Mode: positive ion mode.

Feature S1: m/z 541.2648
141.018:9 <C6H5O4+>;149.132:13 <C11H17+>;175.113:5;225.164:7 <C17H21+>;243.174:10 <C17H23O+>;251.180:5 <C19H23+>;253.194:8 <C19H25+>;269.191:12 <C19H25O+>
271.204:9;283.206:5 <C20H27O+>;287.198:5;293.189:10 <C21H25O+>;299.201:17 <C20H27O2+>;311.158:6;311.201:30 <C21H27O2+>;312.204:9
317.212:7 <C20H29O3+>;329.211:100 <C21H29O3+>;330.215:21;347.222:96 <C21H31O4+>;348.225:28;365.231:9 <C21H33O5+>
-> [M+H]+ of C27H40O11; a weak lead is CC12CCC(OC3OC(C(=O)O)C(O)C(O)C3O)CC1CCC1C2C(=O)CC2(C)C1CCC2(O)C(=O)CO or something close to it. Likely class: Steroids and steroid derivatives. tR 4.1 min.
Candidates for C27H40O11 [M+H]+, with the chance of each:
CC12CCC(OC3OC(C(=O)O)C(O)C(O)C3O)CC1CCC1C2C(=O)CC2(C)C1CCC2(O)C(=O)CO, p=0.33
CC12CCC(O)CC1CCC1C2C(=O)CC2(C)C1CCC2(O)C(=O)COC1OC(C(=O)O)C(O)C(O)C1O, p=0.23
other, p=0.44

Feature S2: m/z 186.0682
84.960:7;91.055:5 <C7H7+ (C2H6ClNO lost)>;115.054:84;116.062:100 <C9H8+•>;117.061:14;118.065:8;125.016:8 <C7H6Cl+ (C2H7NO lost)>;127.030:3
132.081:9 <C9H10N+ (H3ClO lost)>;133.065:3;133.088:13;138.010:3;143.061:8;149.016:4;151.030:24 <C9H8Cl+ (H2O + NH3 lost)>;152.030:5
153.034:18 <C8H8ClN+•>;155.031:3;168.057:52 <C9H11ClN+ (H2O lost)>;169.059:5;170.054:8;174.985:4
-> Ion formula probably C9H13ClNO+. Likely class: Benzene and substituted derivatives. Possibly formed in the source. tR 3.6 min.

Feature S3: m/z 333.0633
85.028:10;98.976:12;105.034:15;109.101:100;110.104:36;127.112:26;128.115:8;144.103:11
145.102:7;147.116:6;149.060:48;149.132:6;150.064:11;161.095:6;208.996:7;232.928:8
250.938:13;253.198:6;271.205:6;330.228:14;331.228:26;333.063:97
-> Reads as inorganic or metal-containing ion. This scan alone may not settle the call. tR 3.8 min.

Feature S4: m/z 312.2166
81.071:9;85.029:100 <C4H5O2+>;86.031:7;93.068:4;97.065:4;98.977:8;99.043:21 <C5H7O2+>;105.034:20 <C7H5O+>
105.072:9;107.083:5;123.115:4;130.051:7 <C5H8NO3+>;133.101:5 <C10H13+>;144.100:9;149.059:33;151.112:8 <C10H15O+>
253.142:10;255.109:4;255.157:9;267.124:5;269.101:6;312.215:15 <precursor>
-> Ion formula probably C17H30NO4+. This scan alone may not settle the call. tR 4.4 min.

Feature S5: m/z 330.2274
85.030:4;105.035:26 <C7H5O+>;127.113:8 <C8H15O+>;130.048:6;144.101:5;149.060:100 <C9H9O2+>;150.063:7;221.082:4
268.926:4;330.232:16
-> Ion C17H32NO5+, likely [M+NH4]+ of C17H28O5; structure open. This scan alone may not settle the call. tR 4.4 min.

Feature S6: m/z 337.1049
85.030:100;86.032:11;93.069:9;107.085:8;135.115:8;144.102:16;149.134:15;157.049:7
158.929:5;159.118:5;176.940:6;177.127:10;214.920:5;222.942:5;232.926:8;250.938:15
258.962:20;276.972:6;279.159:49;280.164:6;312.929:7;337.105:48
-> Ion formula probably C18H18NaO5+. Another ion of the same compound would help confirm this. tR 4.5 min.

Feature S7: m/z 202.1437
84.961:16;98.987:8;106.993:3;114.128:100 <C7H16N+ (C3H4O3 lost)>;115.054:9;115.132:4;116.973:5;116.991:4
132.968:3;135.005:3;158.965:6;163.003:3;174.986:4;176.981:14;181.015:3;194.992:3
-> Likely N-Acetylaminooctanoic acid, CCCCCCC(NC(C)=O)C(=O)O (C10H19NO3, [M+H]+). Likely class: Carboxylic acids and derivatives. tR 4.1 min.
Candidates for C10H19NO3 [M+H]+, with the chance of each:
N-Acetylaminooctanoic acid, CCCCCCC(NC(C)=O)C(=O)O, p=0.74
other, p=0.26

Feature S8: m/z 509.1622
197.080:10 <C10H13O4+>;233.154:69 <C15H21O2+>;234.156:11;235.169:6 <C15H23O2+>;251.163:9 <C15H23O3+>;274.157:14 <C17H22O3+•>;287.115:5;288.124:5
293.070:13;306.129:5;307.088:7 <C8H19O12+>;325.096:9;333.131:100 <C16H22NaO6+>;334.134:22;337.144:29 <C21H21O4+>;355.144:6
367.105:7;383.139:6;385.110:5 <C15H22NaO10+>;409.189:5;427.202:5;509.159:5 <precursor>
-> Ion C22H30NaO12+, likely [M+Na]+ of C22H30O12; structure open. Another ion of the same compound would help confirm this. tR 3.6 min.

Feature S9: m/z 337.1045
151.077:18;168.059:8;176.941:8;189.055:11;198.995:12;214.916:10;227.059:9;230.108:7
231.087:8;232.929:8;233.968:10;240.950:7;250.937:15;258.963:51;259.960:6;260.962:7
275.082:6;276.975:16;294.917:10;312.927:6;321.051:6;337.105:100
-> Ion formula probably C18H18NaO5+. This scan alone may not settle the call. tR 3.7 min.

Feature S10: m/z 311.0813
85.029:7 <C4H5O2+>;92.050:19 <C6H6N+ (*c1ccc(N)cc1)>;108.045:35 <C6H6NO+>;109.045:2;121.102:2;127.051:3;141.054:4;149.060:3
154.060:9 <C6H8N3O2+ (*Nc1cc(OC)nc(OC)n1)>;155.068:8;156.012:47 <C6H6NO2S+ (*S(=O)(=O)c1ccc(N)cc1)>;156.077:100 <C6H10N3O2+ (*Nc1cc(OC)nc(OC)n1)>;157.014:2;157.080:6;173.058:7;218.024:8 <C6H8N3O4S+ (*S(=O)(=O)Nc1cc(OC)nc(OC)n1)>
230.081:7;236.033:2;245.104:16 <C12H13N4O2+ (H2O2S lost)>;246.106:2;311.081:23 <precursor>
-> Likely Sulfadimethoxine, COc1cc(NS(=O)(=O)c2ccc(N)cc2)nc(OC)n1 (C12H14N4O4S, [M+H]+). Likely class: Benzene and substituted derivatives. tR 3.8 min.
Candidates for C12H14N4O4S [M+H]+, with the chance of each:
Sulfadimethoxine, COc1cc(NS(=O)(=O)c2ccc(N)cc2)nc(OC)n1, p=0.79
sulphamoprine, COc1cc(OC)nc(NS(=O)(=O)c2ccc(N)cc2)n1, p=0.09
Sulfadoxine, COc1ncnc(NS(=O)(=O)c2ccc(N)cc2)c1OC, p=0.05
other, p=0.07

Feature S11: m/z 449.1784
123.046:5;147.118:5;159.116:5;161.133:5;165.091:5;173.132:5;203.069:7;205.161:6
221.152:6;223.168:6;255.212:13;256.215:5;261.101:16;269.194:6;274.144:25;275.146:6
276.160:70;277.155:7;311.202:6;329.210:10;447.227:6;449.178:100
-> The ion is C21H30NaO9+. Another ion of the same compound would help confirm this. tR 3.7 min.

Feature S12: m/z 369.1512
85.032:7;97.993:5;105.071:4 <C8H9+>;107.087:5;116.001:13;119.085:5 <C9H11+>;160.027:8;181.012:5
193.120:92 <C10H18NaO2+>;194.124:9;199.021:20 <C6H8NaO6+>;215.144:4;217.031:9 <C6H10NaO7+>;224.098:5;233.154:34 <C15H21O2+>;242.107:10
260.117:11;283.131:28;284.122:5;301.144:7;302.130:5;369.152:100 <precursor>
-> Ion formula probably C16H26NaO8+. tR 3.5 min.

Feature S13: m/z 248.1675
61.013:4;69.071:14;73.029:4 <C3H5O2+>;81.070:9 <C6H9+>;83.050:4 <C5H7O+>;83.086:15 <C6H11+>;93.071:26 <C7H9+>;95.086:16 <C7H11+>
97.065:21 <C6H9O+>;105.072:5;107.086:25 <C8H11+>;109.101:20 <C8H13+>;111.081:8 <C7H11O+>;111.116:11 <C8H15+>;129.127:5 <C8H17O+>;135.116:100 <C10H15+>
136.120:6;143.089:8 <C8H15S+>;153.127:58 <C10H17O+ (C2H9NOS lost)>;154.131:5;171.139:18;231.140:7
-> The ion is C12H26NO2S+. This scan alone may not settle the call. tR 4.4 min.

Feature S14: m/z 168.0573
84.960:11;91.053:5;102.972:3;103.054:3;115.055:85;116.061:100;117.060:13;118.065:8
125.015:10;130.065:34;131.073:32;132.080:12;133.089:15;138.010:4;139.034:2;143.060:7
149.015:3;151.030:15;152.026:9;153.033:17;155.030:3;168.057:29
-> The ion is C9H11ClN+. Possibly formed in the source. tR 3.5 min.

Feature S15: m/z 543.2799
107.085:4;141.018:25 <C6H5O4+>;149.133:7 <C11H17+>;159.029:13 <C6H7O5+>;161.096:9 <C11H13O+>;175.111:5;187.112:4;253.196:24 <C19H25+>
254.199:6;269.191:7 <C19H25O+>;271.205:61 <C19H27O+>;272.208:12;283.205:12;295.206:18 <C21H27O+>;313.216:35 <C21H29O2+>;314.219:11
329.209:8;331.226:100 <C21H31O3+>;332.230:22;333.236:4;347.224:15;349.235:9
-> [M+H]+ of C27H42O11; a weak lead is Cortolone-3-glucuronide, CC12CC(OC3OC(C(=O)O)C(O)C(O)C3O)CCC1CCC1C2C(=O)CC2(C)C1CCC2(O)C(O)CO or something close to it. Likely class: Steroids and steroid derivatives. tR 3.9 min.
Candidates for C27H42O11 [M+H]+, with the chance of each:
CC12CCC(OC3OC(C(=O)O)C(O)C(O)C3O)CC1CCC1C2C(=O)CC2(C)C1CCC2(O)C(O)CO, p=0.23
Cortolone-3-glucuronide, CC12CC(OC3OC(C(=O)O)C(O)C(O)C3O)CCC1CCC1C2C(=O)CC2(C)C1CCC2(O)C(O)CO, p=0.13
CC12CCC(O)CC1CCC1C2C(O)CC2(C)C1CCC2(O)C(=O)COC1OC(C(=O)O)C(O)C(O)C1O, p=0.05
other, p=0.59

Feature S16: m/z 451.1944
95.086:6 <C7H11+>;105.072:3;109.101:7 <C8H13+>;121.065:4 <C8H9O+>;135.116:4 <C10H15+>;137.132:15 <C10H17+>;141.020:3;161.134:7
163.116:3;175.109:3;179.142:6 <C10H20NaO+>;197.189:3;199.022:3;217.030:3;237.183:3;255.212:4
267.089:6;275.163:100 <C15H24NaO3+>;276.166:23;277.176:12;355.258:6;451.193:24 <precursor>
-> Ion C21H32NaO9+, likely [M+Na]+ of C21H32O9; structure open. tR 4.5 min.

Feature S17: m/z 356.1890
189.053:3;217.159:100 <C15H21O+>;218.162:16;219.170:4;235.169:56 <C15H23O2+>;236.172:6;274.142:3
-> Ion formula probably C18H30NO4S+. tR 4.2 min.

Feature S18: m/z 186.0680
84.961:9;91.056:5;98.987:3;115.054:78;116.062:100 <C9H8+•>;116.997:2;117.061:12;118.066:6
125.015:7 <C7H6Cl+ (C2H7NO lost)>;130.065:9;131.072:10;132.081:11 <C9H10N+ (H3ClO lost)>;133.063:3;133.087:12;138.013:3;143.060:6
151.031:21 <C9H8Cl+ (H2O + NH3 lost)>;152.027:4 <C8H7ClN+ (CH6O lost)>;153.033:17;168.058:51 <C9H11ClN+ (H2O lost)>;169.059:3;170.055:8
-> Ion formula probably C9H13ClNO+. Likely class: Benzene and substituted derivatives. Possibly formed in the source. tR 3.6 min.

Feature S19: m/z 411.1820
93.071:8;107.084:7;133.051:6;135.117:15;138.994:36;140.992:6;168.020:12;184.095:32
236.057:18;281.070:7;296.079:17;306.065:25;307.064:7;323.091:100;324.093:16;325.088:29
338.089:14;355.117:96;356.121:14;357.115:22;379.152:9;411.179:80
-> Fragments with one fitting formula: 135.117 C10H15+, 133.051 C6H5N4+. Formula: undetermined. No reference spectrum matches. tR 4.4 min.

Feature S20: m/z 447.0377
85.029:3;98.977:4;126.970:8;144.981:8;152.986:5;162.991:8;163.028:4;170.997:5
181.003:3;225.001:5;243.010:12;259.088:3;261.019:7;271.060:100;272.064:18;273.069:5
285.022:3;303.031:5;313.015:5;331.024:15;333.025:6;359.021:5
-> Tentative formulas, best first: C19H10F3N4O4S+, score 0.12. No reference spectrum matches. tR 3.3 min.

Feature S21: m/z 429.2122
119.086:2;121.065:25 <C8H9O+>;133.065:3;135.080:3;161.095:5 <C11H13O+>;162.104:4;163.111:54 <C11H15O+>;164.114:4
173.133:2;175.111:62 <C12H15O+>;176.114:8;189.127:5 <C13H17O+>;189.163:2;217.159:100 <C15H21O+>;218.161:20;219.167:3
235.168:5;329.133:2
-> Ion C21H33O9+, likely [M+H]+ of C21H32O9; structure open. tR 4.5 min.

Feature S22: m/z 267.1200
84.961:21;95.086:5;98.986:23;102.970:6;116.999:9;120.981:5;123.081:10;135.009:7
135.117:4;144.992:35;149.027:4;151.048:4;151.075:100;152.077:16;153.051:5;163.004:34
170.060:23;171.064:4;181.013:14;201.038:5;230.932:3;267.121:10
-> Ion formula probably C12H20NaO5+. Another ion of the same compound would help confirm this. Much of the strong signal is not assigned to this ion. tR 3.7 min.

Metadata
Organism or sample type: Homo sapiens
Mass spectrometer: impact
Study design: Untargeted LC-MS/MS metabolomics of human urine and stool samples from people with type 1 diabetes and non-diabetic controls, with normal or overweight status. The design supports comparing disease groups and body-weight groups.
Sample: material: Urine; method: C18 RP-UHPLC, positive mode, Bruker Maxis Impact; clinical group: non-type 1 diabetes
Data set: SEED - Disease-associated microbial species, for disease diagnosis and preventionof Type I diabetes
